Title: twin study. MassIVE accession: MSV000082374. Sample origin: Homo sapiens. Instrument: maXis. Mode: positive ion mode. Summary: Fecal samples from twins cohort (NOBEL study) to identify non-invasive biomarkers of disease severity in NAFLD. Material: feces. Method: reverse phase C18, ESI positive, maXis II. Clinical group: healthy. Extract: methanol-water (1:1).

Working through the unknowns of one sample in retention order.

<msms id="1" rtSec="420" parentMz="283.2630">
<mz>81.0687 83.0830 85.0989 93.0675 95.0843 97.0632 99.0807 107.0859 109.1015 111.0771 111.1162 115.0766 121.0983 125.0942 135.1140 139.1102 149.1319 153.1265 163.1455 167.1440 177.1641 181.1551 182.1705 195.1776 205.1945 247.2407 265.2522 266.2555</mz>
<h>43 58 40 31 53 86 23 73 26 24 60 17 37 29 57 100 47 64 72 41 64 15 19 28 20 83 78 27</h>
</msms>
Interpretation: Composition C18H35O2+; not identified further.

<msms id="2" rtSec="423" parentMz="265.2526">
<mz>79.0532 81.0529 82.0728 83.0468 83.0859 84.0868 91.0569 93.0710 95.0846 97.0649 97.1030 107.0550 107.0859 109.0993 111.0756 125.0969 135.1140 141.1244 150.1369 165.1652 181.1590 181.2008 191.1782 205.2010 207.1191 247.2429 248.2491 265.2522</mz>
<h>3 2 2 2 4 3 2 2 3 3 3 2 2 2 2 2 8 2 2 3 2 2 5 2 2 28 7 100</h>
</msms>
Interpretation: Composition C18H33O+; not identified further.

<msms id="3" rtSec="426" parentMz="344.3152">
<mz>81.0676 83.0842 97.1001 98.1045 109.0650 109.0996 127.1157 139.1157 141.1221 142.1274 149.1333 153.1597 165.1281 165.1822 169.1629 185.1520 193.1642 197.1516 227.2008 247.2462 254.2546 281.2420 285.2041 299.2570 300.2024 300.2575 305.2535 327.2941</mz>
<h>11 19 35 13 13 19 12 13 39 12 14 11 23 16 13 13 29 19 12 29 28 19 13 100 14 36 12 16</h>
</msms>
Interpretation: Composition C20H42NO3+; not identified further. Some main peaks are unassigned, so the spectrum may be mixed.

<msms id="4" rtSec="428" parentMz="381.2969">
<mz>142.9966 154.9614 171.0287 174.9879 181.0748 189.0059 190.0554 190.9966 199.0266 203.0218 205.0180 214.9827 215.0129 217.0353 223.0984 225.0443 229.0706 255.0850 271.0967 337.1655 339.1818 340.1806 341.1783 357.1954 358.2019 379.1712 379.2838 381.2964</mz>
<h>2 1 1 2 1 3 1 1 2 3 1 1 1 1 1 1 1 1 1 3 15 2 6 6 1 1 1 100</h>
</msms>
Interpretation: Composition C21H42NaO4+; not identified further. Another ion of the same compound would help confirm this.

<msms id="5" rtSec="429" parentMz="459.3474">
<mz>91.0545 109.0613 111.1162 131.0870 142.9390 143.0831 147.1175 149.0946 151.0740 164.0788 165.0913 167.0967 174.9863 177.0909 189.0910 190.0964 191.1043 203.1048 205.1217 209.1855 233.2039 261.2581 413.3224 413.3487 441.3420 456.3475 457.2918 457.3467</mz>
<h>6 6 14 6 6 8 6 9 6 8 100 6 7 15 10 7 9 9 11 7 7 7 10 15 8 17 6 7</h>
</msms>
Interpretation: Tentative composition C29H47O4+.
Peak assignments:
m/z 261.2581 C19H33+
m/z 205.1217 C13H17O2+
m/z 203.1048 C13H15O2+
m/z 189.0910 C12H13O2+
m/z 177.0909 C11H13O2+
m/z 165.0913 C10H13O2+
m/z 151.0740 C9H11O2+
m/z 149.0946 C10H13O+
m/z 111.1162 C8H15+
m/z 91.0545 C7H7+

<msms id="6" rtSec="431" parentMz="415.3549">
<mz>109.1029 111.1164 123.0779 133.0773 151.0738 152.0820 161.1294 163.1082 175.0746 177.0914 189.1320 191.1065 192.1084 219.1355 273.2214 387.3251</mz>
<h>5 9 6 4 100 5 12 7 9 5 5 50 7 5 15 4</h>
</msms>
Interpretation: Tentative composition C28H47O2+.
Ranked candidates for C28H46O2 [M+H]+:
0.28 CC(C)=CCCC(C)CCCC(C)CCCC1(C)CCc2cc(O)c(C)c(C)c2O1
0.13 CC(C)=CCCC(C)CCCC(C)CCCC1(C)CCc2c(C)c(O)cc(C)c2O1
0.59 not listed
Peak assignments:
m/z 387.3251 C26H43O2+
m/z 273.2214 C19H29O+
m/z 191.1065 C12H15O2+
m/z 177.0914 C11H13O2+
m/z 175.0746 C11H11O2+
m/z 151.0738 C9H11O2+
m/z 111.1164 C8H15+

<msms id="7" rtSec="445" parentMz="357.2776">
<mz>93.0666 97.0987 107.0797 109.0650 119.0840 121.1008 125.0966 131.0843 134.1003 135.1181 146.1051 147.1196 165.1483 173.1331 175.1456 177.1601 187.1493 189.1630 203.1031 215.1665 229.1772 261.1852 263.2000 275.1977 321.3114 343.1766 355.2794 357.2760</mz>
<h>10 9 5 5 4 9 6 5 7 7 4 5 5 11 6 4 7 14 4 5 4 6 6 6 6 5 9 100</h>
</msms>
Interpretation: Composition C24H37O2+; not identified further.

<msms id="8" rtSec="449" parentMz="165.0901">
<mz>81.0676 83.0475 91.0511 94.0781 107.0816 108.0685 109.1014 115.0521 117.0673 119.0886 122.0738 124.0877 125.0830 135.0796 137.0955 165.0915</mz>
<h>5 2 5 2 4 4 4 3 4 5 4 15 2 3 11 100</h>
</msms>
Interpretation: C10H13O2+; most likely C10H12O2 as [M+H]+. No structure assigned.

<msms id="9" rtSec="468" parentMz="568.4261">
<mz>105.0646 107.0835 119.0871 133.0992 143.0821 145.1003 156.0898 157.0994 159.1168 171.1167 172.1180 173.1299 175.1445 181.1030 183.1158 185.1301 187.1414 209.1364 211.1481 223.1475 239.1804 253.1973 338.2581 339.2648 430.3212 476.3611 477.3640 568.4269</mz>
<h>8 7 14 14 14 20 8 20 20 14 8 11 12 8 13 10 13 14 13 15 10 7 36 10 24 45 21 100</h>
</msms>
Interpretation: Low-mass fragments fit 172.1180 C6H14N5O+, 171.1167 C13H15+, 159.1168 C12H15+, 145.1003 C11H13+, 105.0646 C3H9N2O2+.

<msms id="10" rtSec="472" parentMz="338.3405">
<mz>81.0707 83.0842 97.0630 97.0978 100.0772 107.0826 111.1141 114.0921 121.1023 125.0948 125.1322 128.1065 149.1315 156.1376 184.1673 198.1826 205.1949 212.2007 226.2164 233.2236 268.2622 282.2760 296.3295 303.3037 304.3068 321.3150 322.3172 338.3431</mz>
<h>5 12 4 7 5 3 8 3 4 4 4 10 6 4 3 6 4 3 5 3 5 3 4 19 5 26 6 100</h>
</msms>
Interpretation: Mass differences fit H2O + NH3 to 303.3037, C2H2O to 296.3295, C4H8 to 282.2760. Low-mass fragments fit 125.1322 C9H17+.

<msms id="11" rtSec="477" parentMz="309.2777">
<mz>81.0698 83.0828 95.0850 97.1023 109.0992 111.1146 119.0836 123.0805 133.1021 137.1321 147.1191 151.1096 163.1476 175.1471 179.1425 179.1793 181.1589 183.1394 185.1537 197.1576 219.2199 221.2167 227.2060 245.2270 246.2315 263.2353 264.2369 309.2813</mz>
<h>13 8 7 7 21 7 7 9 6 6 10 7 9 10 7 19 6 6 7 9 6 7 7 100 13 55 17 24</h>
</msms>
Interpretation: C20H37O2+; most likely C20H36O2 as [M+H]+. No structure assigned.
Peak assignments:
m/z 309.2813 precursor
m/z 263.2353 C18H31O+
m/z 245.2270 C18H29+
m/z 185.1537 C11H21O2+
m/z 181.1589 C12H21O+
m/z 179.1793 C13H23+
m/z 179.1425 C12H19O+
m/z 163.1476 C12H19+
m/z 137.1321 C10H17+
m/z 123.0805 C8H11O+
m/z 95.0850 C7H11+
m/z 81.0698 C6H9+

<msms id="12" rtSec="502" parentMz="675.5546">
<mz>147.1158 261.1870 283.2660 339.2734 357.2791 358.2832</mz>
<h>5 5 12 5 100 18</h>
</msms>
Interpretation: Composition C42H75O6+; not identified further. This scan alone may not settle the call.
Peak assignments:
m/z 357.2791 C24H37O2+
m/z 147.1158 C11H15+

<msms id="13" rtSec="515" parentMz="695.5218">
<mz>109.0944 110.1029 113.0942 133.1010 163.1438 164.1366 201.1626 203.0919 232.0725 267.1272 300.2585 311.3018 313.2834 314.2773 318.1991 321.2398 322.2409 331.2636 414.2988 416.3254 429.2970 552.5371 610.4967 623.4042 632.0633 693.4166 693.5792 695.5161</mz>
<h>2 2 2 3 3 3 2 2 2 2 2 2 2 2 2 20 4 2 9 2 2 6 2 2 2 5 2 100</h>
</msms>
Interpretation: Tentative composition C42H72NaO6+. Another ion of the same compound would help confirm this.
Peak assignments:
m/z 695.5161 precursor
m/z 610.4967 C40H66O4+•
m/z 331.2636 C22H35O2+
m/z 232.0725 C13H12O4+•
m/z 203.0919 C9H15O5+
m/z 201.1626 C15H21+
m/z 133.1010 C10H13+

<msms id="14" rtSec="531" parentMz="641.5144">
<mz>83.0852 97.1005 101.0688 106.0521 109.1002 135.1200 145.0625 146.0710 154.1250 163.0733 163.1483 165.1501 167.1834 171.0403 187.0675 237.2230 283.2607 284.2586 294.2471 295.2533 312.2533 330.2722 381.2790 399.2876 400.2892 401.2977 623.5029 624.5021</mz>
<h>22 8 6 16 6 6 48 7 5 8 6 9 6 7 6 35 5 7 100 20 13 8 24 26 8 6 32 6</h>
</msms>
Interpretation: Mass differences fit H2O to 623.5029. Low-mass fragments fit 163.1483 C12H19+, 109.1002 C8H13+, 97.1005 C7H13+, 83.0852 C6H11+.

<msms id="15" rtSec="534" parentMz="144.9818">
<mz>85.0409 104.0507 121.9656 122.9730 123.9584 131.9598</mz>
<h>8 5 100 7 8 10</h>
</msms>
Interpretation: Reads as inorganic or metal-containing ion.

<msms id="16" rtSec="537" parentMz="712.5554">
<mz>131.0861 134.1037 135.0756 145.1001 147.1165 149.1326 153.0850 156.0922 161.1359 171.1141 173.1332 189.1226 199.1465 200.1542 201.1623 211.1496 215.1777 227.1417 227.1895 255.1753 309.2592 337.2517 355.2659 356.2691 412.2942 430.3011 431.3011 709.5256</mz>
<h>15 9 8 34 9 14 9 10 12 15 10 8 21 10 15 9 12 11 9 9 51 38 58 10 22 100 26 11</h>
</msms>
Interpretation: Tentative composition C44H74NO6+. This scan alone may not settle the call.

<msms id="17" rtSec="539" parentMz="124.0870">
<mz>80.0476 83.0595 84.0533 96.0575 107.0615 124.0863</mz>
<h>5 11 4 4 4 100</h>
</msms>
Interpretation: Composition C6H10N3+; not identified further. This scan alone may not settle the call.

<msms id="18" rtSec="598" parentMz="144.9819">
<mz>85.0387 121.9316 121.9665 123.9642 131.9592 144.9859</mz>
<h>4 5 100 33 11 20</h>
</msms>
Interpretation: Reads as inorganic or metal-containing ion.
